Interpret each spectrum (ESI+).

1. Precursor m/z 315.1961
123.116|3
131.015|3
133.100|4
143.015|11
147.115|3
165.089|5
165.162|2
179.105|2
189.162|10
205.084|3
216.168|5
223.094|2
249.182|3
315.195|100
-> Low-mass fragments fit 165.162 C12H21+, 133.100 C10H13+, 123.116 C9H15+. Tentative formulas, best first: C17H31O3S+ (score 0.42, explains 78%). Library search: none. Observed at 5.2 min.

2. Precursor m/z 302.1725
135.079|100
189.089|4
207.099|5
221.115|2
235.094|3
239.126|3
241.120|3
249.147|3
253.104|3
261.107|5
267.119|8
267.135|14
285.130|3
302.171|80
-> Tentatively 4-[2-[4-(oxiran-2-ylmethoxy)phenyl]propan-2-yl]phenol, CC(C)(c1ccc(O)cc1)c1ccc(OCC2CO2)cc1 or a related isomer (C18H20O3, [M+NH4]+). Observed at 5.0 min.
Ranked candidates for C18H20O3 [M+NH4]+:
  4-[2-[4-(oxiran-2-ylmethoxy)phenyl]propan-2-yl]phenol, CC(C)(c1ccc(O)cc1)c1ccc(OCC2CO2)cc1 (0.27)
  other (0.73)
Annotated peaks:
  302.171 C18H24NO3+ precursor
  267.135 C18H19O2+ (H2O + NH3 lost)
  207.099 C12H15O3+ (C6H9N lost)
  189.089 C12H13O2+
  135.079 C9H11O+

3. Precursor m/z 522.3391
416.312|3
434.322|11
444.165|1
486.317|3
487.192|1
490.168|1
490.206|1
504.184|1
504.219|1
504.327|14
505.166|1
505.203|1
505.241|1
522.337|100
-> Precursor loses H2O to 504.327, 2 H2O to 486.317. Tentative formulas, best first: C29H48NO7+ (score 0.73, explains 59%). The first would be C29H47NO7 as [M+H]+. Under C29H48NO7+: fragment formulas: 504.327 C29H46NO6+, 486.317 C29H44NO5+, 434.322 C26H44NO4+, 416.312 C26H42NO3+. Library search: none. Observed at 5.8 min.

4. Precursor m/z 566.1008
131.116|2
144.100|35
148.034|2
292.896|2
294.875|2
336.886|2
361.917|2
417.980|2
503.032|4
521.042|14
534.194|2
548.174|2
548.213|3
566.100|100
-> Precursor loses C2H7N to 521.042. Low-mass fragments fit 144.100 C7H14NO2+, 131.116 C6H15N2O+. Formula: undetermined. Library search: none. Observed at 5.4 min.

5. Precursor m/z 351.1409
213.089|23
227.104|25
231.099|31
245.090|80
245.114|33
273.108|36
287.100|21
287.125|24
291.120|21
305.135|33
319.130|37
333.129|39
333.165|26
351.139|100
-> Ion C18H23O7+, likely [M+H]+ of C18H22O7; structure open. Observed at 5.0 min.
Annotated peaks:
  351.139 C18H23O7+ precursor
  333.129 C18H21O6+ (H2O lost)
  305.135 C17H21O5+ (CH2O2 lost)
  291.120 C16H19O5+ (C2H4O2 lost)
  287.125 C17H19O4+ (CH2O2 + H2O lost)
  245.114 C15H17O3+
  231.099 C14H15O3+
  227.104 C15H15O2+
  213.089 C14H13O2+

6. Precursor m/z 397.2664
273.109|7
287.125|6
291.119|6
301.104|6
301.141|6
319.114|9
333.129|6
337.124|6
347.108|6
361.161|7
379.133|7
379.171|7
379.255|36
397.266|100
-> Precursor loses H2O to 379.255. Tentative formulas, best first: C21H37N2O5+ (score 0.44, explains 16%). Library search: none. Observed at 4.8 min.

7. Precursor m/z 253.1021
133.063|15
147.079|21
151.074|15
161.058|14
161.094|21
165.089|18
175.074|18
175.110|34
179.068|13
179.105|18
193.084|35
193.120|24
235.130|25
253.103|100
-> Ion C11H18NaO5+, likely [M+Na]+ of C11H18O5; structure open. Observed at 5.3 min.
Annotated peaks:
  253.103 C11H18NaO5+ precursor
  193.084 C11H13O3+ (H5NaO2 lost)
  179.105 C11H15O2+ (H3NaO3 lost)
  179.068 C10H11O3+ (CH7NaO2 lost)
  175.074 C11H11O2+ (H7NaO3 lost)
  165.089 C10H13O2+ (CH5NaO3 lost)
  161.094 C11H13O+ (H5NaO4 lost)
  161.058 C10H9O2+ (CH9NaO3 lost)
  151.074 C9H11O2+
  147.079 C10H11O+
  133.063 C9H9O+

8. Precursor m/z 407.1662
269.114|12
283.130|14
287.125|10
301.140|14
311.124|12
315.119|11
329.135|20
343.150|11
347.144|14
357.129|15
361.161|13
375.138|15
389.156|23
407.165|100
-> Ion C21H27O8+, likely [M+H]+ of C21H26O8; structure open. Observed at 5.6 min.
Annotated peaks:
  407.165 C21H27O8+ precursor
  389.156 C21H25O7+ (H2O lost)
  361.161 C20H25O6+ (CH2O2 lost)
  357.129 C20H21O6+ (CH6O2 lost)
  347.144 C19H23O6+ (C2H4O2 lost)
  343.150 C20H23O5+ (CH2O2 + H2O lost)
  329.135 C19H21O5+ (C2H6O3 lost)
  315.119 C18H19O5+ (C3H8O3 lost)
  311.124 C19H19O4+ (C2H8O4 lost)
  301.140 C18H21O4+
  287.125 C17H19O4+
  283.130 C18H19O3+
  269.114 C17H17O3+

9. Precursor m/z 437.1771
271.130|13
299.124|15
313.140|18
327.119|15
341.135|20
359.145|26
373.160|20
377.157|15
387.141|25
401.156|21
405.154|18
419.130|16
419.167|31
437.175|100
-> Ion C22H29O9+, likely [M+H]+ of C22H28O9; structure open. Observed at 5.1 min.
Annotated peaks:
  437.175 C22H29O9+ precursor
  401.156 C22H25O7+ (2 H2O lost)
  387.141 C21H23O7+ (CH6O2 lost)
  373.160 C21H25O6+ (CH2O2 + H2O lost)
  359.145 C20H23O6+ (C2H6O3 lost)
  341.135 C20H21O5+ (C2H8O4 lost)
  327.119 C19H19O5+
  313.140 C19H21O4+
  299.124 C18H19O4+
  271.130 C17H19O3+

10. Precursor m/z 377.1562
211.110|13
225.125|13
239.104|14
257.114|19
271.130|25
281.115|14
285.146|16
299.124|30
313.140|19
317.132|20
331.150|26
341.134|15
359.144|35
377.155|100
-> Ion C20H25O7+, likely [M+H]+ of C20H24O7; structure open. Observed at 5.0 min.
Annotated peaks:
  377.155 C20H25O7+ precursor
  341.134 C20H21O5+ (2 H2O lost)
  331.150 C19H23O5+ (CH2O2 lost)
  313.140 C19H21O4+ (CH2O2 + H2O lost)
  299.124 C18H19O4+ (C2H6O3 lost)
  285.146 C18H21O3+ (C2H4O4 lost)
  281.115 C18H17O3+ (C2H8O4 lost)
  271.130 C17H19O3+
  257.114 C16H17O3+
  239.104 C16H15O2+
  225.125 C16H17O+
  211.110 C15H15O+

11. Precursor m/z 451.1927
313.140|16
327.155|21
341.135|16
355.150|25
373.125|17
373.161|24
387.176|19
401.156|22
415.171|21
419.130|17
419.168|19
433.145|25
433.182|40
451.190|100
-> Ion C23H31O9+, likely [M+H]+ of C23H30O9; structure open. Observed at 5.5 min.
Annotated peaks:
  451.190 C23H31O9+ precursor
  433.182 C23H29O8+ (H2O lost)
  415.171 C23H27O7+ (2 H2O lost)
  401.156 C22H25O7+ (CH6O2 lost)
  387.176 C22H27O6+ (CH2O2 + H2O lost)
  373.161 C21H25O6+ (C2H6O3 lost)
  373.125 C20H21O7+ (C3H10O2 lost)
  355.150 C21H23O5+ (C2H8O4 lost)
  341.135 C20H21O5+
  327.155 C20H23O4+
  313.140 C19H21O4+

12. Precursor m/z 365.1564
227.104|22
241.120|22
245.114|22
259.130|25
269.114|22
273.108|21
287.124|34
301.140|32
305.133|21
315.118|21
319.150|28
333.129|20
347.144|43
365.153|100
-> Precursor loses CH4O to 333.129, CH2O2 to 319.150, CH2O2 + H2O to 301.140. Formula: undetermined. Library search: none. Observed at 4.9 min.

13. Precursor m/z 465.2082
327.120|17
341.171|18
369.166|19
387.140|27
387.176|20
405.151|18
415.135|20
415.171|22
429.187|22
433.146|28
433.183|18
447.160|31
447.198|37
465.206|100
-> Ion C24H33O9+, likely [M+H]+ of C24H32O9; structure open. Observed at 5.9 min.
Annotated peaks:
  465.206 C24H33O9+ precursor
  447.198 C24H31O8+ (H2O lost)
  429.187 C24H29O7+ (2 H2O lost)
  415.171 C23H27O7+ (CH6O2 lost)
  405.151 C21H25O8+ (C3H8O lost)
  387.176 C22H27O6+ (C2H6O3 lost)
  387.140 C21H23O7+ (C3H10O2 lost)
  369.166 C22H25O5+ (C2H8O4 lost)
  341.171 C21H25O4+

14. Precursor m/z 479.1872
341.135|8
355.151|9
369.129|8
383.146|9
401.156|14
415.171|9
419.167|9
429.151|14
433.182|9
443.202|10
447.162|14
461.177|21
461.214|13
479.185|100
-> Ion C24H31O10+, likely [M+H]+ of C24H30O10; structure open. Observed at 5.8 min.
Annotated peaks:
  479.185 C24H31O10+ precursor
  461.177 C24H29O9+ (H2O lost)
  433.182 C23H29O8+ (CH2O2 lost)
  429.151 C23H25O8+ (CH6O2 lost)
  419.167 C22H27O8+ (C2H4O2 lost)
  415.171 C23H27O7+ (CH2O2 + H2O lost)
  401.156 C22H25O7+ (C2H6O3 lost)
  383.146 C22H23O6+ (C2H8O4 lost)
  369.129 C21H21O6+
  355.151 C21H23O5+
  341.135 C20H21O5+

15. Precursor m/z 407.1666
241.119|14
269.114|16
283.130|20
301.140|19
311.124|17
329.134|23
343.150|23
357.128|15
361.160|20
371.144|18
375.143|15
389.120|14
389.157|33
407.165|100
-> Ion C21H27O8+, likely [M+H]+ of C21H26O8; structure open. Observed at 4.8 min.
Annotated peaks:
  407.165 C21H27O8+ precursor
  371.144 C21H23O6+ (2 H2O lost)
  361.160 C20H25O6+ (CH2O2 lost)
  343.150 C20H23O5+ (CH2O2 + H2O lost)
  329.134 C19H21O5+ (C2H6O3 lost)
  311.124 C19H19O4+ (C2H8O4 lost)
  301.140 C18H21O4+
  283.130 C18H19O3+
  269.114 C17H17O3+
  241.119 C16H17O2+

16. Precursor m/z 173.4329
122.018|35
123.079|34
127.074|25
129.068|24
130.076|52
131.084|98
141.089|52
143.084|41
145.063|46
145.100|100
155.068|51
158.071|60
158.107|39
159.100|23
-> Formula: undetermined. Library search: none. Observed at 5.6 min.

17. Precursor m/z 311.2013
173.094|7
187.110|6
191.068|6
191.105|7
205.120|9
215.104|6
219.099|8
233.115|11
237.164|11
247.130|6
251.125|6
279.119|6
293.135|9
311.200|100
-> Formula: undetermined. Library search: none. Observed at 5.3 min.

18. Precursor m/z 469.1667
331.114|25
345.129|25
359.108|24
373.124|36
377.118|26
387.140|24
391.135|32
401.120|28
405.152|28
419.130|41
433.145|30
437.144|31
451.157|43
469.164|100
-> Ion formula probably C22H29O11+. Observed at 4.8 min.
Annotated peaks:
  469.164 C22H29O11+ precursor
  433.145 C22H25O9+ (2 H2O lost)
  419.130 C21H23O9+ (CH6O2 lost)
  401.120 C21H21O8+ (CH8O3 lost)
  391.135 C20H23O8+ (C2H6O3 lost)
  387.140 C21H23O7+ (CH6O4 lost)
  373.124 C20H21O7+ (C2H8O4 lost)
  359.108 C19H19O7+
  345.129 C19H21O6+
  331.114 C18H19O6+

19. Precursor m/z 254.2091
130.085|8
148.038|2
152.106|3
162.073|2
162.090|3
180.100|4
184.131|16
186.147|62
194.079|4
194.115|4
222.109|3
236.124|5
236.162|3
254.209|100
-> Ion formula probably C15H28NO2+. Observed at 4.9 min.
Annotated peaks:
  254.209 C15H28NO2+ precursor
  186.147 C10H20NO2+ (C5H8 lost)
  184.131 C10H18NO2+ (C5H10 lost)
  152.106 C9H14NO+
  130.085 C6H12NO2+

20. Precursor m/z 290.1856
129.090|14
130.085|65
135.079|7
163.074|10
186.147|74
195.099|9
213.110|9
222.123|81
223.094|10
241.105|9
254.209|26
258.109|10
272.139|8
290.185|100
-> Reads as calcium adduct ion (CaC12H30N2O3+). Observed at 5.4 min.

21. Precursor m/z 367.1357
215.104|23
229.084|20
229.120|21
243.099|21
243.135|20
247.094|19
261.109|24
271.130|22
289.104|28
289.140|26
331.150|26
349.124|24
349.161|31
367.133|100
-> Ion C18H23O8+, likely [M+H]+ of C18H22O8; structure open. Observed at 5.0 min.
Annotated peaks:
  367.133 C18H23O8+ precursor
  349.124 C18H21O7+ (H2O lost)
  289.140 C17H21O4+ (CH2O4 lost)
  289.104 C16H17O5+ (C2H6O3 lost)
  271.130 C17H19O3+ (CH4O5 lost)
  261.109 C15H17O4+
  247.094 C14H15O4+
  243.135 C16H19O2+
  243.099 C15H15O3+
  229.120 C15H17O2+
  229.084 C14H13O3+
  215.104 C14H15O2+

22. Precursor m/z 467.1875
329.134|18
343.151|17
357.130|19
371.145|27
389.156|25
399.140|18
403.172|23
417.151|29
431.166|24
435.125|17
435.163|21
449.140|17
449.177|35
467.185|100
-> Ion C23H31O10+, likely [M+H]+ of C23H30O10; structure open. Observed at 5.4 min.
Annotated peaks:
  467.185 C23H31O10+ precursor
  449.177 C23H29O9+ (H2O lost)
  431.166 C23H27O8+ (2 H2O lost)
  403.172 C22H27O7+ (CH2O2 + H2O lost)
  399.140 C22H23O7+ (CH8O3 lost)
  389.156 C21H25O7+ (C2H6O3 lost)
  371.145 C21H23O6+ (C2H8O4 lost)
  357.130 C20H21O6+
  343.151 C20H23O5+
  329.134 C19H21O5+

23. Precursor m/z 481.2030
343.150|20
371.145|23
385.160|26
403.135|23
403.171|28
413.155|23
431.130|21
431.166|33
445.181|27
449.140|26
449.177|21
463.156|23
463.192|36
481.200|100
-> Ion C24H33O10+, likely [M+H]+ of C24H32O10; structure open. A better scan would help confirm this. Observed at 5.8 min.
Annotated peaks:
  481.200 C24H33O10+ precursor
  463.192 C24H31O9+ (H2O lost)
  445.181 C24H29O8+ (2 H2O lost)
  431.166 C23H27O8+ (CH6O2 lost)
  413.155 C23H25O7+ (CH8O3 lost)
  403.171 C22H27O7+ (C2H6O3 lost)
  403.135 C21H23O8+ (C3H10O2 lost)
  385.160 C22H25O6+ (C2H8O4 lost)
  371.145 C21H23O6+
  343.150 C20H23O5+

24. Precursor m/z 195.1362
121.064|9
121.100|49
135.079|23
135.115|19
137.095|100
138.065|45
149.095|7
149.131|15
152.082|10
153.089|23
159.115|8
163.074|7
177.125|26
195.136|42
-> Ion C12H19O2+, likely [M+H]+ of C12H18O2; structure open. Observed at 5.8 min.
Annotated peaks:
  195.136 C12H19O2+ precursor
  177.125 C12H17O+ (H2O lost)
  159.115 C12H15+ (2 H2O lost)
  153.089 C9H13O2+ (C3H6 lost)
  149.131 C11H17+ (CH2O2 lost)
  149.095 C10H13O+ (C2H6O lost)
  137.095 C9H13O+ (C3H6O lost)
  135.115 C10H15+ (C2H4O2 lost)
  135.079 C9H11O+ (C3H8O lost)
  121.100 C9H13+ (C3H6O2 lost)
  121.064 C8H9O+ (C4H10O lost)

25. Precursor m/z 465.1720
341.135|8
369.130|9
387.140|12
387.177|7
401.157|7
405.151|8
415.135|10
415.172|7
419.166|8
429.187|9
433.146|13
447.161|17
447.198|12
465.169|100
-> Ion C23H29O10+, likely [M+H]+ of C23H28O10; structure open. Observed at 5.6 min.
Annotated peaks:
  465.169 C23H29O10+ precursor
  447.161 C23H27O9+ (H2O lost)
  419.166 C22H27O8+ (CH2O2 lost)
  415.135 C22H23O8+ (CH6O2 lost)
  405.151 C21H25O8+ (C2H4O2 lost)
  387.177 C22H27O6+ (CH2O4 lost)
  387.140 C21H23O7+ (C2H6O3 lost)
  369.130 C21H21O6+ (C2H8O4 lost)
  341.135 C20H21O5+

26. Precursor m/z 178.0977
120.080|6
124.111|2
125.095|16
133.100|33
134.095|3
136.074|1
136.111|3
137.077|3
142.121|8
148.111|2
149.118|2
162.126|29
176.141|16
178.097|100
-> Precursor loses HCl to 142.121. Low-mass fragments fit 142.121 C8H16NO+, 134.095 C9H12N+, 133.100 C10H13+, 125.095 C8H13O+, 120.080 C8H10N+. Formula: undetermined. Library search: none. Observed at 5.9 min.

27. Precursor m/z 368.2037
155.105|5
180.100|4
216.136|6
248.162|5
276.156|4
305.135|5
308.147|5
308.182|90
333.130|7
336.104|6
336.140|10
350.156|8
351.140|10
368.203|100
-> Ion C19H30NO6+, likely [M+H]+ of C19H29NO6; structure open. Observed at 4.9 min.
Annotated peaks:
  368.203 C19H30NO6+ precursor
  308.182 C17H26NO4+ (C2H4O2 lost)
  308.147 C16H22NO5+ (C3H8O lost)
  305.135 C17H21O5+ (C2H9NO lost)
  276.156 C16H22NO3+ (C3H8O3 lost)
  248.162 C15H22NO2+
  216.136 C14H18NO+
  180.100 C10H14NO2+
  155.105 C9H15O2+

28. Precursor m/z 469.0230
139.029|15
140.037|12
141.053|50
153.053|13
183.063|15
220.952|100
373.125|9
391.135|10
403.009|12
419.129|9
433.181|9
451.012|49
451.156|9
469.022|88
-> Precursor loses H2O to 451.012. Low-mass fragments fit 153.053 C8H9O3+, 141.053 C7H9O3+. Formula: undetermined. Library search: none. Observed at 5.4 min.

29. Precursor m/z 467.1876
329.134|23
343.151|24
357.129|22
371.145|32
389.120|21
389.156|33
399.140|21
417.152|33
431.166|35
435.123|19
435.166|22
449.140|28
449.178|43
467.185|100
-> Ion C23H31O10+, likely [M+H]+ of C23H30O10; structure open. Observed at 5.0 min.
Annotated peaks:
  467.185 C23H31O10+ precursor
  431.166 C23H27O8+ (2 H2O lost)
  399.140 C22H23O7+ (CH8O3 lost)
  389.156 C21H25O7+ (C2H6O3 lost)
  389.120 C20H21O8+ (C3H10O2 lost)
  371.145 C21H23O6+ (C2H8O4 lost)
  357.129 C20H21O6+
  343.151 C20H23O5+
  329.134 C19H21O5+

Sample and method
Listed for the study as a whole: Synechococcus, environmental samples
Acquired on: Orbitrap Fusion
Preparation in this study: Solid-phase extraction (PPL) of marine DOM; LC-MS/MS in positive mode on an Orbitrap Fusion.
Method: positive mode MS2, Orbitrap Fusion
Material: algal extract diluted in marine DOM
Project: DOM Interlab-LCMS 2021 - lab20
